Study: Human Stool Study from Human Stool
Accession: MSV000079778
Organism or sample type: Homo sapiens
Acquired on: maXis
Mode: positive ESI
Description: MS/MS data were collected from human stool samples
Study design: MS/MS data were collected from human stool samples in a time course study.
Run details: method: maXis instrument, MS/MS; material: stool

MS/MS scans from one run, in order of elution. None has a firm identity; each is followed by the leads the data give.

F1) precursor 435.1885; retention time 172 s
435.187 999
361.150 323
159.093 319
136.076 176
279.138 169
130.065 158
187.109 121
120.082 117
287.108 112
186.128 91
Low-mass fragments fit 159.093 C10H11N2+, 120.082 C8H10N+.

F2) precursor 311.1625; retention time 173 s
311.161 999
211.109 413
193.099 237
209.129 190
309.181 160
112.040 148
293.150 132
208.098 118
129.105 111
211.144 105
Tentative formulas, best first: C15H23N2O5+, score 0.76. The first would be C15H22N2O5 as [M+H]+. Under C15H23N2O5+: fragments: 293.150 C15H21N2O4+, 211.109 C10H15N2O3+, 209.129 C11H17N2O2+, 208.098 C11H14NO3+, 193.099 C10H13N2O2+, 112.040 C5H6NO2+. Mass differences fit H2O to 293.150.

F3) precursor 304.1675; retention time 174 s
159.093 999 C10H11N2+
144.082 587 C10H10N+
132.082 534 C9H10N+
188.071 419 C11H10NO2+
170.061 394 C11H8NO+
180.105 303
146.059 279
160.093 250
130.065 189 C9H8N+
115.052 147
Tentatively tryptophylvaline, CC(C)C(NC(=O)C(N)Cc1c[nH]c2ccccc12)C(=O)O or a related isomer (C16H21N3O3, [M+H]+). Likely class: Carboxylic acids and derivatives. Estimated probability 0.68.
Ranked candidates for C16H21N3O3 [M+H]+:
- tryptophylvaline, CC(C)C(NC(=O)C(N)Cc1c[nH]c2ccccc12)C(=O)O: 68%
- not listed: 32%

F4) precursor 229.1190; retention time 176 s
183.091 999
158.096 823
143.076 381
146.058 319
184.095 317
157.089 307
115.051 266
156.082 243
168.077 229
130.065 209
Low-mass fragments fit 158.096 C11H12N+.

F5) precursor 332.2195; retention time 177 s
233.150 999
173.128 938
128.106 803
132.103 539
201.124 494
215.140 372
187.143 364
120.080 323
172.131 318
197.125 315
Low-mass fragments fit 132.103 C6H14NO2+.

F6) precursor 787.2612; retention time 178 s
657.236 999
785.429 297
185.161 210
116.070 204 C5H10NO2+
658.238 191
155.078 168
787.265 165 C31H44N6O16P+ precursor
258.102 158 C10H17N3O3P+
487.272 155
228.139 152
Tentative composition C31H44N6O16P+. Likely class: Organooxygen compounds. A better scan would help confirm this. Estimated probability 0.84.
Ranked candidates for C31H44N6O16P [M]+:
- CC1Nc2nc(N)[nH]c(=O)c2[N+]2=CN(c3ccc(CC(O)C(O)C(O)COC4OC(COP(=O)(O)OC(CCC(=O)O)C(=O)O)C(O)C4O)cc3)C(C)C12: 30%
- not listed: 70%

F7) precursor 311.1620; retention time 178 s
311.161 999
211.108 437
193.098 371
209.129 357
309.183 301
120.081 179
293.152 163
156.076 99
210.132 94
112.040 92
Tentative formulas, best first: C15H23N2O5+, score 0.87. The first would be C15H22N2O5 as [M+H]+. Under C15H23N2O5+: fragment formulas: 293.152 C15H21N2O4+, 211.108 C10H15N2O3+, 209.129 C11H17N2O2+, 193.098 C10H13N2O2+, 120.081 C8H10N+, 112.040 C5H6NO2+. Mass differences fit H2O to 293.152.

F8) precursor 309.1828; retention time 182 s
309.183 999
209.129 963 C11H17N2O2+
147.093 154 C9H11N2+
210.132 118
191.119 103 C11H15N2O+
193.097 84 C10H13N2O2+
109.076 81 C6H9N2+
101.061 59
121.076 58 C7H9N2+
135.094 52
Tentative composition C16H25N2O4+. Estimated probability 0.67.

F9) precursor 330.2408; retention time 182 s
185.166 999 C10H21N2O+
136.076 896 C8H10NO+
172.133 401
137.078 240
231.172 239 C11H23N2O3+
129.103 235 C6H13N2O+
217.153 215
120.079 213
154.121 177
186.167 135
Tentative composition C16H32N3O4+. A better scan would help confirm this. Estimated probability 0.71.
Ranked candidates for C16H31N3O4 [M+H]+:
- Val-Val-Ile, CCC(C)C(NC(=O)C(NC(=O)C(N)C(C)C)C(C)C)C(=O)O: 14%
- not listed: 86%

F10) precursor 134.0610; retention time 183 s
134.061 999 C8H8NO+ precursor
106.066 905 C7H8N+
105.034 729 C7H5O+
116.052 274
117.055 149
107.046 142
107.070 133
116.872 103
105.969 82
104.052 79
Likely formula C8H7NO ([M+H]+, ion C8H8NO+). A better scan would help confirm this. Estimated probability 0.73.
Ranked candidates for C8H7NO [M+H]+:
- 2-Oxindole, O=C1Cc2ccccc2N1: 18%
- 5-hydroxyindole, Oc1ccc2[nH]ccc2c1: 4%
- 2H-1,2-benzoxazine, C1=Cc2ccccc2ON1: 3%
- 4-Hydroxyindole, Oc1cccc2[nH]ccc12: 3%
- not listed: 72%

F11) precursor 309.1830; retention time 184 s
209.130 999 C11H17N2O2+
309.182 811 C16H25N2O4+ precursor
139.041 295
147.091 181 C9H11N2+
307.170 135
210.128 115 C15H16N+
116.070 115 C5H10NO2+
109.078 109
216.096 109
162.054 100
Tentative composition C16H25N2O4+. Estimated probability 0.62.

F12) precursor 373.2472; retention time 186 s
196.145 999 C10H18N3O+
197.130 611 C10H17N2O2+
214.156 412 C10H20N3O2+
129.066 360 C5H9N2O2+
169.135 189 C9H17N2O+
224.139 182 C11H18N3O2+
214.109 144 C10H16NO4+
152.107 135 C9H14NO+
101.071 117 C4H9N2O+
355.235 111 C17H31N4O4+
Likely formula C17H32N4O5 ([M+H]+, ion C17H33N4O5+). A better scan would help confirm this. Estimated probability 0.80.

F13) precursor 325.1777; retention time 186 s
325.179 999 C16H25N2O5+ precursor
225.124 443 C11H17N2O3+
207.115 371 C11H15N2O2+
307.165 123 C16H23N2O4+
126.056 105 C6H8NO2+
181.098 88 C9H13N2O2+
163.086 59
112.075 56 C6H10NO+
130.086 56 C6H12NO2+
125.070 55
Likely formula C16H24N2O5 ([M+H]+, ion C16H25N2O5+). A better scan would help confirm this. Estimated probability 0.72.

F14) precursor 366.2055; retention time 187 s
173.129 999 C8H17N2O2+
136.077 482 C8H10NO+
128.108 189 C7H14NO+
129.104 176 C6H13N2O+
120.081 143 C8H10N+
207.114 113 C11H15N2O2+
110.099 109
174.130 100
166.088 96 C9H12NO2+
101.074 87
Likely formula C18H27N3O5 ([M+H]+, ion C18H28N3O5+). A better scan would help confirm this. Estimated probability 0.71.
Ranked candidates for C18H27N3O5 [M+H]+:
- Tyr-Ala-Leu, CC(C)CC(NC(=O)C(C)NC(=O)C(N)Cc1ccc(O)cc1)C(=O)O: 14%
- Tyr-Leu-Ala, CC(C)CC(NC(=O)C(N)Cc1ccc(O)cc1)C(=O)NC(C)C(=O)O: 6%
- Ile-Tyr-Ala, CCC(C)C(N)C(=O)NC(Cc1ccc(O)cc1)C(=O)NC(C)C(=O)O: 5%
- Tyr-Ile-Ala, CCC(C)C(NC(=O)C(N)Cc1ccc(O)cc1)C(=O)NC(C)C(=O)O: 4%
- Ala-Tyr-Ile, CCC(C)C(NC(=O)C(Cc1ccc(O)cc1)NC(=O)C(C)N)C(=O)O: 4%
- not listed: 67%

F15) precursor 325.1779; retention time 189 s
325.178 999 C16H25N2O5+ precursor
225.124 483 C11H17N2O3+
207.114 324 C11H15N2O2+
126.056 140 C6H8NO2+
307.167 103 C16H23N2O4+
125.071 93 C6H9N2O+
163.087 53 C9H11N2O+
226.127 53
124.064 43
181.098 42 C9H13N2O2+
Likely formula C16H24N2O5 ([M+H]+, ion C16H25N2O5+). A better scan would help confirm this. Estimated probability 0.72.

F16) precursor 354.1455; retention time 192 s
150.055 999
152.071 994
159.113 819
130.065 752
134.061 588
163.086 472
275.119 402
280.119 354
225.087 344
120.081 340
Reads as metal adduct ion. Estimated probability 0.52.

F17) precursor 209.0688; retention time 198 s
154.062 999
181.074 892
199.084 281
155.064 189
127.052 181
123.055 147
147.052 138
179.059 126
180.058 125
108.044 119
Mass differences fit CO to 181.074.

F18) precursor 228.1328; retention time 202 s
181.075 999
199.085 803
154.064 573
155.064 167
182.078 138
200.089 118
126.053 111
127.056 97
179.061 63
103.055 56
Unassigned.

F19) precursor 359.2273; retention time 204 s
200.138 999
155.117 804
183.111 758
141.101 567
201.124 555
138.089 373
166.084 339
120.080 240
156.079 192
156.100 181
No annotation.

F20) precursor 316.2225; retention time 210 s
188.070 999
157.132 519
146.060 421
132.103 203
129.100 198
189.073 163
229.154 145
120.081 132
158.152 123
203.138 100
Low-mass fragments fit 132.103 C6H14NO2+.

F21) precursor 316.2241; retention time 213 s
157.134 999 C8H17N2O+
185.130 122 C9H17N2O2+
245.186 119 C12H25N2O3+
158.138 117
120.081 89 C8H10N+
132.101 85
188.070 77
146.060 53 C9H8NO+
199.183 51 C11H23N2O+
314.171 46
Likely formula C15H29N3O4 ([M+H]+, ion C15H30N3O4+). Estimated probability 0.81.
Ranked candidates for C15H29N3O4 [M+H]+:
- Ala-Leu-Leu, CC(C)CC(NC(=O)C(CC(C)C)NC(=O)C(C)N)C(=O)O: 19%
- Ala-Leu-Ile, CCC(C)C(NC(=O)C(CC(C)C)NC(=O)C(C)N)C(=O)O: 9%
- Ala-Ile-Ile, CCC(C)C(NC(=O)C(NC(=O)C(C)N)C(C)CC)C(=O)O: 9%
- Ala-Ile-Leu, CCC(C)C(NC(=O)C(C)N)C(=O)NC(CC(C)C)C(=O)O: 6%
- not listed: 57%

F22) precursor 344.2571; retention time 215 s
185.165 999 C10H21N2O+
245.187 141 C12H25N2O3+
186.167 120
213.162 116 C11H21N2O2+
132.100 110
187.145 110 C9H19N2O2+
239.073 92
233.152 87 C10H21N2O4+
142.122 83
267.067 80
Likely formula C17H33N3O4 ([M+H]+, ion C17H34N3O4+). Estimated probability 0.85.
Ranked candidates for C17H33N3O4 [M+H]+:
- Val-Ile-Ile, CCC(C)C(NC(=O)C(NC(=O)C(N)C(C)C)C(C)CC)C(=O)O: 28%
- Val-Leu-Ile, CCC(C)C(NC(=O)C(CC(C)C)NC(=O)C(N)C(C)C)C(=O)O: 14%
- Val-Ile-Leu, CCC(C)C(NC(=O)C(N)C(C)C)C(=O)NC(CC(C)C)C(=O)O: 6%
- Val-Leu-Leu, CC(C)CC(NC(=O)C(CC(C)C)NC(=O)C(N)C(C)C)C(=O)O: 3%
- not listed: 49%

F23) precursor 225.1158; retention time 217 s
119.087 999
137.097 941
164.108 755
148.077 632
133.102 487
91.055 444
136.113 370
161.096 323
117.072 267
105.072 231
Low-mass fragments fit 136.113 C9H14N+, 133.102 C10H13+, 119.087 C9H11+, 91.055 C7H7+.

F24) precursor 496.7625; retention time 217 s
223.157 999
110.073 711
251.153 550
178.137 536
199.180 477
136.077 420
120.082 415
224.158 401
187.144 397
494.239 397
Low-mass fragments fit 136.077 C8H10NO+.

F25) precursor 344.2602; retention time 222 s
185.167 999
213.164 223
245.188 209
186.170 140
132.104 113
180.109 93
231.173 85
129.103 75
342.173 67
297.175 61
Tentative composition C22H34NO2+. Much of the strong signal is not assigned to this ion.

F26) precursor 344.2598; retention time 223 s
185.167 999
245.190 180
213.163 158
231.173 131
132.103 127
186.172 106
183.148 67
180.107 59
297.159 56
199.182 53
Tentative composition C22H34NO2+. A better scan would help confirm this. Much of the strong signal is not assigned to this ion.

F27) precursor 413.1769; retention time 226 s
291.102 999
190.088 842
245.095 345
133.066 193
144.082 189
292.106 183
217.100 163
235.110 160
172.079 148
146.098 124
Likely formula C22H24N2O6 ([M+H]+, ion C22H25N2O6+).

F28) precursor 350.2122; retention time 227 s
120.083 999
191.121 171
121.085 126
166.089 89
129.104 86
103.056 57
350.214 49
Tentative composition C18H28N3O4+. A better scan would help confirm this. Much of the strong signal is not assigned to this ion.

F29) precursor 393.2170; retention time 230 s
200.141 999
155.118 706 C8H15N2O+
166.087 471 C9H12NO2+
141.103 460 C7H13N2O+
183.114 438 C9H15N2O2+
120.082 382 C8H10N+
201.144 131
129.104 120
138.095 117
391.192 106
Tentative composition C19H29N4O5+. A better scan would help confirm this. Estimated probability 0.88.
Ranked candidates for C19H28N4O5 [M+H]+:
- Gln-Val-Phe, CC(C)C(NC(=O)C(N)CCC(N)=O)C(=O)NC(Cc1ccccc1)C(=O)O: 8%
- Asn-Ile-Phe, CCC(C)C(NC(=O)C(N)CC(N)=O)C(=O)NC(Cc1ccccc1)C(=O)O: 4%
- Leu-Asn-Phe, CC(C)CC(N)C(=O)NC(CC(N)=O)C(=O)NC(Cc1ccccc1)C(=O)O: 3%
- not listed: 85%

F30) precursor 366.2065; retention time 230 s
173.129 999 C8H17N2O2+
120.083 252
190.093 205
207.186 176 C13H23N2+
247.143 144
128.108 134 C7H14NO+
174.132 127
322.149 109
195.187 107 C12H23N2+
288.201 106
Tentative composition C18H28N3O5+. A better scan would help confirm this. Estimated probability 0.80.
Ranked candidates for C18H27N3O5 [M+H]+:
- Ser-Phe-Ile, CCC(C)C(NC(=O)C(Cc1ccccc1)NC(=O)C(N)CO)C(=O)O: 16%
- Phe-Ser-Ile, CCC(C)C(NC(=O)C(CO)NC(=O)C(N)Cc1ccccc1)C(=O)O: 9%
- Ser-Phe-Leu, CC(C)CC(NC(=O)C(Cc1ccccc1)NC(=O)C(N)CO)C(=O)O: 9%
- CCC(C)C(NC(=O)C(Cc1ccccc1)NC(=O)C(O)CN)C(=O)O: 4%
- not listed: 62%

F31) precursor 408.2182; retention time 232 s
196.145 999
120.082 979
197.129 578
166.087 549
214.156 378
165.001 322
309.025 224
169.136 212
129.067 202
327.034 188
Low-mass fragments fit 120.082 C8H10N+.

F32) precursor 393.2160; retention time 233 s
120.082 999 C8H10N+
175.088 550 C10H11N2O+
234.126 456 C12H16N3O2+
130.065 405 C9H8N+
217.099 320 C12H13N2O2+
200.072 183 C12H10NO2+
172.076 183 C11H10NO+
271.146 147 C16H19N2O2+
121.084 142
166.089 141
Likely formula C19H28N4O5 ([M+H]+, ion C19H29N4O5+). Likely class: Polypeptides. Estimated probability 0.94.
Ranked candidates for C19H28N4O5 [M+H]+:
- Asn-Phe-Leu, CC(C)CC(NC(=O)C(Cc1ccccc1)NC(=O)C(N)CC(N)=O)C(=O)O: 30%
- Asn-Phe-Ile, CCC(C)C(NC(=O)C(Cc1ccccc1)NC(=O)C(N)CC(N)=O)C(=O)O: 9%
- not listed: 61%

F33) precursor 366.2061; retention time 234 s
120.082 999 C8H10N+
207.114 939 C11H15N2O2+
162.092 419 C10H12NO+
144.082 270 C10H10N+
121.084 90
208.117 78
279.169 60
160.077 54 C10H10NO+
103.055 53 C8H7+
Likely formula C18H27N3O5 ([M+H]+, ion C18H28N3O5+). Likely class: Polypeptides. Estimated probability 0.97.
Ranked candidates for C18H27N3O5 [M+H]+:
- Ser-Phe-Leu, CC(C)CC(NC(=O)C(Cc1ccccc1)NC(=O)C(N)CO)C(=O)O: 23%
- Ser-Phe-Ile, CCC(C)C(NC(=O)C(Cc1ccccc1)NC(=O)C(N)CO)C(=O)O: 15%
- not listed: 62%

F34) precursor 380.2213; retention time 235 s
187.145 999 C9H19N2O2+
120.081 293 C8H10N+
221.130 209 C12H17N2O2+
142.124 162 C8H16NO+
101.072 109 C4H9N2O+
176.106 96
188.149 76
143.119 67 C7H15N2O+
177.105 54
158.099 47
Tentatively Thr-Leu-Phe, CC(C)CC(NC(=O)C(N)C(C)O)C(=O)NC(Cc1ccccc1)C(=O)O or a related isomer (C19H29N3O5, [M+H]+). Likely class: Polypeptides. Estimated probability 0.52.
Ranked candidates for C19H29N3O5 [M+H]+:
- Thr-Leu-Phe, CC(C)CC(NC(=O)C(N)C(C)O)C(=O)NC(Cc1ccccc1)C(=O)O: 16%
- Thr-Ile-Phe, CCC(C)C(NC(=O)C(N)C(C)O)C(=O)NC(Cc1ccccc1)C(=O)O: 8%
- not listed: 76%
